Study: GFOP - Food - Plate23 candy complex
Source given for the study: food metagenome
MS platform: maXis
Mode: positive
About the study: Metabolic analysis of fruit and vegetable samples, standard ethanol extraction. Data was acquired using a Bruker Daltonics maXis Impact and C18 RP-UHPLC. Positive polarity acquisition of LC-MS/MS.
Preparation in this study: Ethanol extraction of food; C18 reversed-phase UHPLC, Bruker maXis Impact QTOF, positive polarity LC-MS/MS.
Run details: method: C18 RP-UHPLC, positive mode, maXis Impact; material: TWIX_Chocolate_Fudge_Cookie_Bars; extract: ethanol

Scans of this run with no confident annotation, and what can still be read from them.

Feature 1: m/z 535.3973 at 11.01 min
> (99.081 2) <C6H11O+>
> (155.145 3)
> (243.160 4) <C13H23O4+>
> (262.253 20)
> (263.260 3)
> (265.143 2) <C15H21O4+>
> (271.190 7) <C15H27O4+>
> (280.263 4)
> (282.279 2)
> (285.208 4)
> (293.176 4) <C17H25O4+>
> (299.222 4) <C17H31O4+>
> (313.237 3) <C16H34NaO4+>
> (327.256 3)
> (341.271 2)
> (355.285 2) <C21H39O4+>
> (369.301 4) <C22H41O4+>
> (391.281 2)
> (397.332 10) <C24H45O4+>
> (398.340 2)
> (411.348 2) <C25H47O4+>
> (419.316 4) <C24H44NaO4+>
> (425.365 16) <C26H49O4+>
> (426.364 5)
> (447.347 5) <C28H47O4+ (loss of C2H9NaO2)>
> (448.342 2)
> (533.383 2)
> (535.399 100) <C30H56NaO6+ precursor>
ID: Ion formula C30H56NaO6+; adduct and structure open. Class: Glycerolipids. This scan alone may not settle the call. (p = 0.95)

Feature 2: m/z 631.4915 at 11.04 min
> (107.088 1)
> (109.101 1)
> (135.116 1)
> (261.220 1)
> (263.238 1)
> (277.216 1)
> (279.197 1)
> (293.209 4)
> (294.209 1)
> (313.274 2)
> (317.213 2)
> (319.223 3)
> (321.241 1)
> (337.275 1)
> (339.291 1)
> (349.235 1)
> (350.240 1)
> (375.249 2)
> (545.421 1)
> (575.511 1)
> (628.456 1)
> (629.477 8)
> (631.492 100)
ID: Best ion formula, uncertain: C37H68NaO6+.

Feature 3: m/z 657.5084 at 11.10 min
> (95.086 1) <C7H11+>
> (109.102 2) <C8H13+>
> (119.084 1)
> (123.118 1) <C9H15+>
> (179.139 1)
> (263.241 1)
> (303.233 2) <C20H31O2+>
> (313.268 2)
> (319.223 3)
> (321.240 2) <C18H34NaO3+>
> (327.253 3) <C19H35O4+>
> (331.263 12) <C22H35O2+>
> (332.268 1)
> (333.242 1) <C19H34NaO3+>
> (335.256 2) <C19H36NaO3+>
> (337.273 1) <C19H38NaO3+>
> (341.306 6) <C21H41O3+>
> (342.310 1)
> (355.285 4) <C21H39O4+>
> (377.272 1)
> (405.305 1)
> (421.334 1)
> (461.324 1) <C26H46NaO5+>
> (533.450 1)
> (573.445 1)
> (621.553 1)
> (655.487 5)
> (657.507 100) <C39H70NaO6+ precursor>
ID: Best ion formula, uncertain: C39H70NaO6+.

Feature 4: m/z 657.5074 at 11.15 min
> (95.086 1) <C7H11+>
> (319.225 3) <C18H32NaO3+>
> (327.249 1)
> (331.262 1) <C20H36NaO2+>
> (333.239 1)
> (339.290 1) <C21H39O3+>
> (375.253 1) <C23H35O4+>
> (429.316 1)
> (571.426 1)
> (655.495 1)
> (657.508 100) <C39H70NaO6+ precursor>
ID: Best ion formula, uncertain: C39H70NaO6+.

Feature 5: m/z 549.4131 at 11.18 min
> (95.087 2)
> (99.082 2)
> (109.101 2) <C8H13+>
> (127.111 5)
> (137.131 1)
> (155.144 4) <C10H19O+>
> (183.175 4) <C12H23O+>
> (299.222 4) <C17H31O4+>
> (300.223 1)
> (321.201 1)
> (327.253 18) <C19H35O4+>
> (328.255 3)
> (329.262 1)
> (349.234 7)
> (350.238 2)
> (355.283 10) <C19H40NaO4+>
> (356.281 1)
> (377.267 3) <C21H38NaO4+>
> (378.271 2)
> (383.318 13)
> (384.319 3)
> (405.297 7) <C23H42NaO4+>
> (406.301 1)
> (411.348 12) <C25H47O4+>
> (412.350 4)
> (433.329 7) <C25H46NaO4+>
> (434.333 2)
> (549.414 100) <C31H58NaO6+ precursor>
ID: Best ion formula, uncertain: C31H58NaO6+.

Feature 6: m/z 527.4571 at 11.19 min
> (118.065 1)
> (130.064 12)
> (131.061 1)
> (132.042 4)
> (132.081 10) <C9H10N+>
> (137.135 1)
> (142.068 3)
> (144.082 1)
> (148.074 3)
> (158.060 1)
> (159.092 71) <C10H11N2+>
> (160.076 100) <C10H10NO+>
> (161.079 14)
> (175.087 3)
> (177.103 51) <C10H13N2O+>
> (178.104 9)
> (247.086 1)
> (368.391 2)
> (509.446 17)
> (510.448 8)
> (527.456 10) <C34H59N2O2+ precursor>
ID: [M+H]+ of C34H58N2O2; probably N-lignoceroyl-5-hydroxytryptamide, CCCCCCCCCCCCCCCCCCCCCCCC(=O)NCCc1c[nH]c2ccc(O)cc12 or a near isomer. Class: Indoles and derivatives. (p = 0.79).
Possible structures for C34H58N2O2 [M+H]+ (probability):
N-lignoceroyl-5-hydroxytryptamide, CCCCCCCCCCCCCCCCCCCCCCCC(=O)NCCc1c[nH]c2ccc(O)cc12: 0.79
not listed: 0.21

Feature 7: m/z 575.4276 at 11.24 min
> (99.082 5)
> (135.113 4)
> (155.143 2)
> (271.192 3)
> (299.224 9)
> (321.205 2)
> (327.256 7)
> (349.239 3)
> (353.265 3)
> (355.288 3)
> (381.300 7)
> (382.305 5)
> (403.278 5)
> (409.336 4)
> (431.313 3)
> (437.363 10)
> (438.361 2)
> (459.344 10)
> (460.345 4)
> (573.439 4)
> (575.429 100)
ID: Best ion formula, uncertain: C33H60NaO6+. This scan alone may not settle the call.

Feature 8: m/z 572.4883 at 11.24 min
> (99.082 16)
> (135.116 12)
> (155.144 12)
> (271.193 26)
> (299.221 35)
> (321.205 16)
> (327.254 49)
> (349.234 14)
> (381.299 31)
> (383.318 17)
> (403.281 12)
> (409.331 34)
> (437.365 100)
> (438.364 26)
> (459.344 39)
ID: Best ion formula, uncertain: C33H66NO6+. This scan alone may not settle the call. Much of the strong signal is not assigned to this ion.

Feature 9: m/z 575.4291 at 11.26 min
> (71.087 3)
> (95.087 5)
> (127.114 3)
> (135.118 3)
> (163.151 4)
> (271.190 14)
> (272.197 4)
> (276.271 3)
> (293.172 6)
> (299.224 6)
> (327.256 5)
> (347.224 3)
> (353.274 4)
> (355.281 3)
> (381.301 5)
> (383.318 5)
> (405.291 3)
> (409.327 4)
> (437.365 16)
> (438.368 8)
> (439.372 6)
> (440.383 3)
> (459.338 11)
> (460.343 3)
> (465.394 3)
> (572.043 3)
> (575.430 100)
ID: Ion formula C33H60NaO6+; adduct and structure open. This scan alone may not settle the call.

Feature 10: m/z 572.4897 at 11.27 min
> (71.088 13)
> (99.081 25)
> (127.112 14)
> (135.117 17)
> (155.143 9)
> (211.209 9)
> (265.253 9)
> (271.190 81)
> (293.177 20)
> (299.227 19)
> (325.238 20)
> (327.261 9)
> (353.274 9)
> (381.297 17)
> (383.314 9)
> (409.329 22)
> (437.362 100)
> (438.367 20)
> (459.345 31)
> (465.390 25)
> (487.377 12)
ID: Best ion formula, uncertain: C33H66NO6+. This scan alone may not settle the call. Much of the strong signal is not assigned to this ion.

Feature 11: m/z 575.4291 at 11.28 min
> (95.087 2)
> (99.081 2) <C6H11O+>
> (109.103 3)
> (127.113 2) <C8H15O+>
> (155.140 1)
> (271.191 12) <C15H27O4+>
> (272.194 2)
> (293.174 9) <C15H26NaO4+>
> (299.222 4) <C17H31O4+>
> (325.239 2) <C19H33O4+>
> (327.253 2)
> (347.219 2) <C19H32NaO4+>
> (349.234 2)
> (353.270 2) <C21H37O4+>
> (375.251 1) <C21H36NaO4+>
> (383.319 2)
> (409.332 2) <C25H45O4+>
> (431.317 2)
> (437.364 8) <C27H49O4+>
> (438.367 3)
> (439.370 1)
> (459.344 4) <C27H48NaO4+>
> (460.354 2)
> (465.393 8) <C27H54NaO4+>
> (466.398 3)
> (487.378 4) <C29H52NaO4+ (loss of C4H8O2)>
> (488.381 1)
> (575.429 100) <C33H60NaO6+ precursor>
ID: Ion C33H60NaO6+, likely [M+Na]+ of C33H60O6; structure open. Class: Glycerolipids. (p = 0.93)

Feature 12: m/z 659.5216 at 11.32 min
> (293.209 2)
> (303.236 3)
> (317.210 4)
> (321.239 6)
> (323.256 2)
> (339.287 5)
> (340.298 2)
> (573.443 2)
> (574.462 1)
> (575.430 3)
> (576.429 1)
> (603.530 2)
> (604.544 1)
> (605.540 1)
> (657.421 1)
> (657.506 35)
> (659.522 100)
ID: Ion formula C39H72NaO6+; adduct and structure open.

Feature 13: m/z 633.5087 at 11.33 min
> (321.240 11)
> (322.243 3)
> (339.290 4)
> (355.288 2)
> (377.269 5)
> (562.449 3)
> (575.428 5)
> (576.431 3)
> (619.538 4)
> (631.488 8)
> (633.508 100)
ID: Best ion formula, uncertain: C37H70NaO6+.

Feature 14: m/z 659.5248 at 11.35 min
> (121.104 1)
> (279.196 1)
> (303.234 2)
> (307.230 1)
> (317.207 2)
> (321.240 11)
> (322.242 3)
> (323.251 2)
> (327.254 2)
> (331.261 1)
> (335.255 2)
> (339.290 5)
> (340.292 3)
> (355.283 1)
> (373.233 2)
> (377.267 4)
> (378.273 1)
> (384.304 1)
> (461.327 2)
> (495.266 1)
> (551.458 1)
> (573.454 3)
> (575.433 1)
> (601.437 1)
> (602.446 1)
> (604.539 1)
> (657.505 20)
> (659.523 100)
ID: Ion formula C39H72NaO6+; adduct and structure open. This scan alone may not settle the call.

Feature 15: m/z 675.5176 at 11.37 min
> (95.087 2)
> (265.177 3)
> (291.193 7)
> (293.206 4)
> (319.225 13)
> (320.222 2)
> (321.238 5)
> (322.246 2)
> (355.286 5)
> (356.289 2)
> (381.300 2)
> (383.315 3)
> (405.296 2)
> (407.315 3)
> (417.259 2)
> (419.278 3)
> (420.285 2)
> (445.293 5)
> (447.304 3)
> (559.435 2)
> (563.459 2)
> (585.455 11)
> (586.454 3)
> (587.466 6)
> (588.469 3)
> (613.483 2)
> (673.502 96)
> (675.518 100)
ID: Best ion formula, uncertain: C39H72NaO7+. This scan alone may not settle the call.
